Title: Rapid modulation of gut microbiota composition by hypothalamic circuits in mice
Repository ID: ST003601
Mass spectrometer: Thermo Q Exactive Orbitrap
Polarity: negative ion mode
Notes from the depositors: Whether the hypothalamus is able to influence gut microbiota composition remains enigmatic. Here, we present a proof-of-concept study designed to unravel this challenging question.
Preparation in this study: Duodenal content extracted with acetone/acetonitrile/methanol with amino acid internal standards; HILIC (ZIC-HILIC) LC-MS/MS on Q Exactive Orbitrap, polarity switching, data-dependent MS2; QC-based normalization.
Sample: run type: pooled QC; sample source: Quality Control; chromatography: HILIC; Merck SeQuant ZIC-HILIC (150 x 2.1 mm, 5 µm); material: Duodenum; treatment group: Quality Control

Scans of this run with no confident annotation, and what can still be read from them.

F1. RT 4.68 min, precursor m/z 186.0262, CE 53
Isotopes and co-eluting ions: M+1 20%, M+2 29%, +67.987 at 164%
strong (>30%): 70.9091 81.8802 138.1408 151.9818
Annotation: Likely inorganic or metal-containing ion. Estimated probability 0.65.

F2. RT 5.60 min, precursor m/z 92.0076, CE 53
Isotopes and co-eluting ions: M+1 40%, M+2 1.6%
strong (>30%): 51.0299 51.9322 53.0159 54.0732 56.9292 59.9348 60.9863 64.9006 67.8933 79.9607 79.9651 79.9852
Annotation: Likely inorganic or metal-containing ion. Estimated probability 0.65.

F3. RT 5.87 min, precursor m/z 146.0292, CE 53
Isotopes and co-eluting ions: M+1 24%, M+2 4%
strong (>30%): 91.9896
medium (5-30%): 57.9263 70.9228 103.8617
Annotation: Likely inorganic or metal-containing ion. Estimated probability 0.65.

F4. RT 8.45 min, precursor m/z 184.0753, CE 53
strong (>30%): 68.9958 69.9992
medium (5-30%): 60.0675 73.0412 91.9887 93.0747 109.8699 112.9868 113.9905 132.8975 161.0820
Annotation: No formula scored well. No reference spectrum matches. The spectrum may be mixed.

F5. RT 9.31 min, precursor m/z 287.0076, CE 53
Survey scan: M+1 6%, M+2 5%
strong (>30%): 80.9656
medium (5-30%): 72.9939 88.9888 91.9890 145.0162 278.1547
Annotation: Tentative formulas, best first: C7H11O10S-, score 0.25. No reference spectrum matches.

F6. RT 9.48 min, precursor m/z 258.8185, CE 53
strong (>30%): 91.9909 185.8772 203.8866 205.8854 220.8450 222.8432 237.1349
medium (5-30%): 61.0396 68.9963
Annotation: Likely inorganic or metal-containing ion. Estimated probability 0.65.

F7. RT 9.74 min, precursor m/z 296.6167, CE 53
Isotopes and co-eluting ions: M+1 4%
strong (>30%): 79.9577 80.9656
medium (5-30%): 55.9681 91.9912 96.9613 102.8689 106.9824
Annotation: Likely inorganic or metal-containing ion. Estimated probability 0.80.

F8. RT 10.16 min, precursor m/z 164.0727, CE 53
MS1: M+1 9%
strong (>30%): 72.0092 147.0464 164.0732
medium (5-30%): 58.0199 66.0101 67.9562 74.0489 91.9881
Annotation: Losses from the precursor: NH3 to 147.0464. Low-mass fragments fit 72.0092 C2H2NO2-. No formula scored well. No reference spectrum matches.

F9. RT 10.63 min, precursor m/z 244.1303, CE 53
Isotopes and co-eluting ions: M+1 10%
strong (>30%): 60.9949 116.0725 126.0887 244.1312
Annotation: Ion formula probably C10H18N3O4-.

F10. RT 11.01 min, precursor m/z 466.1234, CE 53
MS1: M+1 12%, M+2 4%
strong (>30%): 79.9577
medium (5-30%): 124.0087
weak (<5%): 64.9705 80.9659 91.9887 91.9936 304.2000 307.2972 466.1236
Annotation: Tentative formulas, best first: C17H29N3O6PS2-, score 0.18. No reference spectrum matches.

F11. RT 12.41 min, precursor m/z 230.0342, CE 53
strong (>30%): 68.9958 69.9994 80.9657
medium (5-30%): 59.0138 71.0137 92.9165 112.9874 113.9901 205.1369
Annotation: Low-mass fragments fit 71.0137 C3H3O2-, 59.0138 C2H3O2-. No formula scored well. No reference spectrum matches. The spectrum may be mixed.

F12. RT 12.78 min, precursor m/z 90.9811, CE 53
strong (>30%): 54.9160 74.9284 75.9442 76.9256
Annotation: Likely inorganic or metal-containing ion. Estimated probability 0.65. The spectrum may be mixed.

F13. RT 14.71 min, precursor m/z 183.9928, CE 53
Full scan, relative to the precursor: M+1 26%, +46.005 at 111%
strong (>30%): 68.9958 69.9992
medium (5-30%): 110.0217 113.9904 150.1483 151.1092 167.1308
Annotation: No formula scored well. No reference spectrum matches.

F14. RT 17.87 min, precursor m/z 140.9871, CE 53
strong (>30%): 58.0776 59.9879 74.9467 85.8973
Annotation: Likely inorganic or metal-containing ion. Estimated probability 0.65.

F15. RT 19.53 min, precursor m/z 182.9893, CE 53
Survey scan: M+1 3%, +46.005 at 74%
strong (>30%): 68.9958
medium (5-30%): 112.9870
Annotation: Ion formula probably C3HF6O2-. This ion alone may not settle the call. Estimated probability 0.59.
Peak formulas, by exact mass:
- m/z 68.9958 CF3-

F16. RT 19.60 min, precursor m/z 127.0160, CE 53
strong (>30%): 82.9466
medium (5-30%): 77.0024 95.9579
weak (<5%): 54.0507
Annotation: Likely inorganic or metal-containing ion. Estimated probability 0.65. The spectrum may be mixed.

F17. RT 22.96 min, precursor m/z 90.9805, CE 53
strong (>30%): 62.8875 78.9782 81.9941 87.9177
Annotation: Likely inorganic or metal-containing ion. Estimated probability 0.65. The spectrum may be mixed.

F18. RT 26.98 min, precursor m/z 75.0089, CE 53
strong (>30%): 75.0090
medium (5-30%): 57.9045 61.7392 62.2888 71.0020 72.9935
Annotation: Ion formula probably C2H3O3-.

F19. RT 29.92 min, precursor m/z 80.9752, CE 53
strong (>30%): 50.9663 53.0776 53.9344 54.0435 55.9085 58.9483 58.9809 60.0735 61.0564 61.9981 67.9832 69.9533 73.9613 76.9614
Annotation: Likely inorganic or metal-containing ion. Estimated probability 0.65.

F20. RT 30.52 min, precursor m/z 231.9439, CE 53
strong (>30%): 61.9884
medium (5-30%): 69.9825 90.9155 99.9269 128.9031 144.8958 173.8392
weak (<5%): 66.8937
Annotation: Likely inorganic or metal-containing ion. Estimated probability 0.65. The spectrum may be mixed.

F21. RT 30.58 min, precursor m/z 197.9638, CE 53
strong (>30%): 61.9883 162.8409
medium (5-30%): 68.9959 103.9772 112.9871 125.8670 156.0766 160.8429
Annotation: Probably not a sample metabolite as such: salt cluster ion, C2NO5F3Na-. Estimated probability 0.97. The spectrum may be mixed.

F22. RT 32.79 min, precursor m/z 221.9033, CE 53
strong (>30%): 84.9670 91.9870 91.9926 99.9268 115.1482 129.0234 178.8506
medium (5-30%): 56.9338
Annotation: Likely inorganic or metal-containing ion. Estimated probability 0.65.
